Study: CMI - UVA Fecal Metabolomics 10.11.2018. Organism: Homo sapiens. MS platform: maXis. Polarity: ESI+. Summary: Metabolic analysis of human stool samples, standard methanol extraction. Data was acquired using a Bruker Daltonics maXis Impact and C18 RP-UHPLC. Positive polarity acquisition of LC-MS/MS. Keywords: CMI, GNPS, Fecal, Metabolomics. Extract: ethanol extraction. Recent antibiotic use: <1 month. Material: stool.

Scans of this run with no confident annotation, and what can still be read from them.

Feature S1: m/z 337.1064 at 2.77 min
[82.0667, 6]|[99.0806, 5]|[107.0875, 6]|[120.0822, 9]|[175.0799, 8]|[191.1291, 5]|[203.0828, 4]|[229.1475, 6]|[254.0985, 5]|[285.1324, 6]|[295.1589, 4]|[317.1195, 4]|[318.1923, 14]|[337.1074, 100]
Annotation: Small ions: 120.0822 C8H10N+, 82.0667 C5H8N+.

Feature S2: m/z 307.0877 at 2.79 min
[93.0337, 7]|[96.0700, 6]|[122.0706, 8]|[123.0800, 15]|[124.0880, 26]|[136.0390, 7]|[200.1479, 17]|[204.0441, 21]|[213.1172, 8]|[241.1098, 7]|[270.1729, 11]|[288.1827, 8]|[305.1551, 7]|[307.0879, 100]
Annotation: C13H15N4O3S+; most likely C13H14N4O3S as [M+H]+. No structure assigned.
Candidates for C13H14N4O3S [M+H]+, with the chance of each: formylsulfamethin, Cc1cc(NS(=O)(=O)c2ccc(NC=O)cc2)nc(C)n1 38% | 4-[(2,6-dimethylpyrimidin-4-yl)sulfamoyl]benzamide, Cc1cc(NS(=O)(=O)c2ccc(C(N)=O)cc2)nc(C)n1 6% | C=Nc1ccc(S(=O)(=O)Nc2nc(C)cc(C)n2)cc1O (in silico) 5% | not listed 51%

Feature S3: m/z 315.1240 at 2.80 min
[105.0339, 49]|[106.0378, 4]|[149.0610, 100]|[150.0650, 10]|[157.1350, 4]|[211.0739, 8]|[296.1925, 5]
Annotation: C18H19O5+; most likely C18H18O5 as [M+H]+. No structure assigned. A better scan would help confirm this.
Candidates for C18H18O5 [M+H]+, with the chance of each: Diethylene glycol dibenzoate, O=C(OCCOCCOC(=O)c1ccccc1)c1ccccc1 40% | not listed 60%

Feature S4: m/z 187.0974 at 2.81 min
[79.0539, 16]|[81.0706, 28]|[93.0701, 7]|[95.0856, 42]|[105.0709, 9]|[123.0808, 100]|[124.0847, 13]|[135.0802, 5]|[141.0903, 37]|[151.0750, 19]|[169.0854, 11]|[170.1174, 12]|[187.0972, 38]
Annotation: Mass differences fit CH2O2 + H2O to 123.0808. C9H15O4+; most likely C9H14O4 as [M+H]+. No structure assigned.

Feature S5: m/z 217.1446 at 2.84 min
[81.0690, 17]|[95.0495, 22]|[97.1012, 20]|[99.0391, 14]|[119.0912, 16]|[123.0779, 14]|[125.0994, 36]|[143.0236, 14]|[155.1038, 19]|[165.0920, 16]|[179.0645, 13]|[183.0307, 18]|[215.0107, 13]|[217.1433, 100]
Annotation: Small ions: 97.1012 C7H13+.

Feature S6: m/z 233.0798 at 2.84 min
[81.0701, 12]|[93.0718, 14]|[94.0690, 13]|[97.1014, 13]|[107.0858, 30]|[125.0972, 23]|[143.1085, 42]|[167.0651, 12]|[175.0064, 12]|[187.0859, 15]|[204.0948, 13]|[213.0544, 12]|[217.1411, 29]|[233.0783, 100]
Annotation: Small ions: 107.0858 C8H11+, 97.1014 C7H13+, 81.0701 C6H9+.

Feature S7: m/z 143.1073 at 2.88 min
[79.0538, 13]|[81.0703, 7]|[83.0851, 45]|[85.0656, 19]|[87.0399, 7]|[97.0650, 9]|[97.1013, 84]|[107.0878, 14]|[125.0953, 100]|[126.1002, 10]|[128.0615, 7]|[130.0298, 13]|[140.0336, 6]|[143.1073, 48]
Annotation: Mass differences fit CH2O2 to 97.1013. Composition C8H15O2+; not identified further. A better scan would help confirm this.
Candidates for C8H14O2 [M+H]+, with the chance of each: CCCC1CCCC(=O)O1 22% | gamma-Octanolactone, CCCCC1CCC(=O)O1 13% | Cyclohexylacetic acid, O=C(O)CC1CCCCC1 8% | not listed 57%

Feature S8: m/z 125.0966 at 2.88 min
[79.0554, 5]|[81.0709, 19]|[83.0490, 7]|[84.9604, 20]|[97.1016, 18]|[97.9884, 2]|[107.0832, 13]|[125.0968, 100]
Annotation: Mass differences fit CO to 97.1016, C3H6 to 83.0490, C2H6O to 79.0554. Composition C8H13O+; not identified further. Possibly formed in the source.

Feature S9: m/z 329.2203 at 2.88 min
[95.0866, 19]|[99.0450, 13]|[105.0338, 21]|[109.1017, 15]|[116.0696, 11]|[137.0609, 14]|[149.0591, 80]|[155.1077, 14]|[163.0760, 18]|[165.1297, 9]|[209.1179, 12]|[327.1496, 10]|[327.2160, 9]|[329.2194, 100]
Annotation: C15H29N4O4+; most likely C15H28N4O4 as [M+H]+. No structure assigned. Likely class: Carboxylic acids and derivatives. A better scan would help confirm this.

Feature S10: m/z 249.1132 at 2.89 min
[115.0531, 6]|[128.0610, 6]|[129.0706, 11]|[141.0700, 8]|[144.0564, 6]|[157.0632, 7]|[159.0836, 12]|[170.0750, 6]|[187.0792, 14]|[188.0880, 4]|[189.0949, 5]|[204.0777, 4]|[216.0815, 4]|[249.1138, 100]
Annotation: Composition C14H17O4+; not identified further. A better scan would help confirm this.

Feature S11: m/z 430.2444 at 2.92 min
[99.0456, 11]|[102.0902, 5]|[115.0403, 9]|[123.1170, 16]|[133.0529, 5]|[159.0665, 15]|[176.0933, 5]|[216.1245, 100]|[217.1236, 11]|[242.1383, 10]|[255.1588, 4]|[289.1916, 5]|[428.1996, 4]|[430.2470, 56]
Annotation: [M+H]+ of C21H35NO8, probably COC(=O)CCC(=O)OCCN1C(C)(C)CC(OC(=O)CCC(=O)OC)CC1(C)C.
Candidates for C21H35NO8 [M+H]+, with the chance of each: COC(=O)CCC(=O)OCCN1C(C)(C)CC(OC(=O)CCC(=O)OC)CC1(C)C 75% | not listed 25%

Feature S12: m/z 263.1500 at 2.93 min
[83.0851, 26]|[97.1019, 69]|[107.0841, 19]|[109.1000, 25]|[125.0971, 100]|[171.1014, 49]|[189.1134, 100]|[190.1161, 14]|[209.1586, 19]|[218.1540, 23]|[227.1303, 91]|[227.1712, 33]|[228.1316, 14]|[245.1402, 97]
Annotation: Mass differences fit H2O to 245.1402, 2 H2O to 227.1303, C6H12O6 to 83.0851. Likely the lipid MG 9:1;O2 (C12H22O6, [M+H]+).

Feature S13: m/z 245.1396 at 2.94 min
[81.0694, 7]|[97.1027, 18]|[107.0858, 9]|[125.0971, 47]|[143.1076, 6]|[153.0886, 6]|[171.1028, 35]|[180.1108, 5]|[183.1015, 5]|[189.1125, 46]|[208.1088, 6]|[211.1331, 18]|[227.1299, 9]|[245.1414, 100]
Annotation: Mass differences fit H2O to 227.1299. Composition C12H21O5+; not identified further.

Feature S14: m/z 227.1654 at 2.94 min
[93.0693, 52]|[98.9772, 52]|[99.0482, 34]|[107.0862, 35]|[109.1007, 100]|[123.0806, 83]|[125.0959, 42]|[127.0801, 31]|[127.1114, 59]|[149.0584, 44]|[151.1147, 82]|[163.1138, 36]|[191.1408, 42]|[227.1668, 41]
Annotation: Best ion formula, uncertain: C13H23O3+.

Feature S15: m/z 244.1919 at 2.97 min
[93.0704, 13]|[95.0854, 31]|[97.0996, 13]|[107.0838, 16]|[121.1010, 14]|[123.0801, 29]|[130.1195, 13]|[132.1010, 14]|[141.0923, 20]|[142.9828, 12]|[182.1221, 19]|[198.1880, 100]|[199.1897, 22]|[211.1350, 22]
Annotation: Mass differences fit CH2O2 to 198.1880. Composition C13H26NO3+; not identified further.

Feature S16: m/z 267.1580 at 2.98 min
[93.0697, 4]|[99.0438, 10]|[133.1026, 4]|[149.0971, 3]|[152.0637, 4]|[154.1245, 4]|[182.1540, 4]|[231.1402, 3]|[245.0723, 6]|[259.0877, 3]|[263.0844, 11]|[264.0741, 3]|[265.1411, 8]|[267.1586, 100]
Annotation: Best ion formula, uncertain: C15H23O4+. A better scan would help confirm this.

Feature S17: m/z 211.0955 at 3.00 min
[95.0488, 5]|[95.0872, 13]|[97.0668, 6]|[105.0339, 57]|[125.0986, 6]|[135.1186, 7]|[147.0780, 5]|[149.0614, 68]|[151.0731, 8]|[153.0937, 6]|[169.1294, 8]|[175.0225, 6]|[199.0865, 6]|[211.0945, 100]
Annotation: Small ions: 95.0872 C7H11+. Ranked ion formulas (unconfirmed): C11H15O4+ (48% of fragment height). The first would be C11H14O4 as [M+H]+.

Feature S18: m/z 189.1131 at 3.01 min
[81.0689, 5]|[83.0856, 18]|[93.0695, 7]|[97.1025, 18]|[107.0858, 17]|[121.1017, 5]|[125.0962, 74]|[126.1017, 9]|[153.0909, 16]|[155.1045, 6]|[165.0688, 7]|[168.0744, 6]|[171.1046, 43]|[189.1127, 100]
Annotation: Tentatively Azelaic acid, O=C(O)CCCCCCCC(=O)O (C9H16O4, [M+H]+). Likely class: Fatty Acyls.
Candidates for C9H16O4 [M+H]+, with the chance of each: Azelaic acid, O=C(O)CCCCCCCC(=O)O 68% | not listed 32%

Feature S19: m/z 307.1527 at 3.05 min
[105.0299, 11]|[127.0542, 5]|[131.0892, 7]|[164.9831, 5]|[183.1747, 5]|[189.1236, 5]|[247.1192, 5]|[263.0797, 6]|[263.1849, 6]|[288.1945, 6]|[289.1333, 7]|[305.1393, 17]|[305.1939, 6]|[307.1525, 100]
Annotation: Best ion formula, uncertain: C15H24NaO5+.

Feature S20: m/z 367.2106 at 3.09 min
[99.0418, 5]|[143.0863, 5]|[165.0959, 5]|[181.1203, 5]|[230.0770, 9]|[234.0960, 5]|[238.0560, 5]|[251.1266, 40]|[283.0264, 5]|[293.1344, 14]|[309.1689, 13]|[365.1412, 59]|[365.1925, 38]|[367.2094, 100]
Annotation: Best ion formula, uncertain: C18H32NaO6+. A better scan would help confirm this.

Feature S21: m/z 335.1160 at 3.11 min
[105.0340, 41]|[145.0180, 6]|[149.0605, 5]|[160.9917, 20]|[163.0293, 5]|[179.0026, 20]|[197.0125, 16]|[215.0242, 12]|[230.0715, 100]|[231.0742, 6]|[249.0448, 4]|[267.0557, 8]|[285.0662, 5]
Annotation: Best ion formula, uncertain: C15H19N4O3S+. A better scan would help confirm this.

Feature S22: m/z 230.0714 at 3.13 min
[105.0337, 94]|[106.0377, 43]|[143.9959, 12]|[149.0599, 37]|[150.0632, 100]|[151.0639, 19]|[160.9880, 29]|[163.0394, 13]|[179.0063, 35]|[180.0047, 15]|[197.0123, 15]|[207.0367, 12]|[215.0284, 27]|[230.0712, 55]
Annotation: No annotation.

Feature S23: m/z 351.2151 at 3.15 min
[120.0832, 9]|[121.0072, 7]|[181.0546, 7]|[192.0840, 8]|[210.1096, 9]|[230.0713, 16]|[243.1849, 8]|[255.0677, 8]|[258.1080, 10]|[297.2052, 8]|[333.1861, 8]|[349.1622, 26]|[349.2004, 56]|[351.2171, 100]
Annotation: Best ion formula, uncertain: C18H32NaO5+. A better scan would help confirm this.

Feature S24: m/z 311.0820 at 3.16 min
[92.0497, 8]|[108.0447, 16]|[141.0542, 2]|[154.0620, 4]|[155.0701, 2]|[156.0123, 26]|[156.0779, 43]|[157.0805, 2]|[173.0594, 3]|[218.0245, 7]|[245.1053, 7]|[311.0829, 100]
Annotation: [M+H]+ of C12H14N4O4S, probably Sulfadimethoxine, COc1cc(NS(=O)(=O)c2ccc(N)cc2)nc(OC)n1.
Candidates for C12H14N4O4S [M+H]+, with the chance of each: Sulfadimethoxine, COc1cc(NS(=O)(=O)c2ccc(N)cc2)nc(OC)n1 79% | sulphamoprine, COc1cc(OC)nc(NS(=O)(=O)c2ccc(N)cc2)n1 9% | Sulfadoxine, COc1ncnc(NS(=O)(=O)c2ccc(N)cc2)c1OC 5% | not listed 7%

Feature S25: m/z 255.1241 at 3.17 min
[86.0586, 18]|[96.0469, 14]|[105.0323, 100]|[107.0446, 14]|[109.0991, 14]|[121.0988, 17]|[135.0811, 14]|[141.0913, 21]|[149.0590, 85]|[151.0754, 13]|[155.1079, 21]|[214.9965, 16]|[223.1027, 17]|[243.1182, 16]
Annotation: Ranked ion formulas (unconfirmed): C14H15N4O+ (52% of fragment height).

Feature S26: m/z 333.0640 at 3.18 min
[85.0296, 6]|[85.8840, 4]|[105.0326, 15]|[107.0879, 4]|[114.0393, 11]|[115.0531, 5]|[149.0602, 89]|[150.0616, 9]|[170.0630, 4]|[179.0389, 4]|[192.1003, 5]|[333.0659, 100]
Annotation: [M+Na]+ of C12H14N4O4S, probably Sulfadimethoxine, COc1cc(NS(=O)(=O)c2ccc(N)cc2)nc(OC)n1. Likely class: Benzene and substituted derivatives. This ion alone may not settle the call.

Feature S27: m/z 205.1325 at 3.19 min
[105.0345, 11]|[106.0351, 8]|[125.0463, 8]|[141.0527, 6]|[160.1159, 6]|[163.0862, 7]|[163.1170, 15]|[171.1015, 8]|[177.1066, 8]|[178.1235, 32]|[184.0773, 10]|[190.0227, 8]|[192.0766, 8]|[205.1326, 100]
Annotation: Mass differences fit C3H6 to 163.0862.

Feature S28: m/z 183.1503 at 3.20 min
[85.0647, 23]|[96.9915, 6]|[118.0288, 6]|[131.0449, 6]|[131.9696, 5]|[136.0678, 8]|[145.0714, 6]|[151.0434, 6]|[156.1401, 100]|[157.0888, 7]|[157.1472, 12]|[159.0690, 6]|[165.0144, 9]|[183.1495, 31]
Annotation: Mass differences fit HCN to 156.1401. C10H19N2O+; most likely C10H18N2O as [M+H]+. No structure assigned.

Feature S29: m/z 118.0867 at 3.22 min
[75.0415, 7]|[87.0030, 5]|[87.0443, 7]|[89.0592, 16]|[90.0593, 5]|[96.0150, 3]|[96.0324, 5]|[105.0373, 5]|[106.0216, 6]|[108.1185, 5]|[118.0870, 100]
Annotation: Mass differences fit CH5N to 87.0443. Composition C5H12NO2+; not identified further.
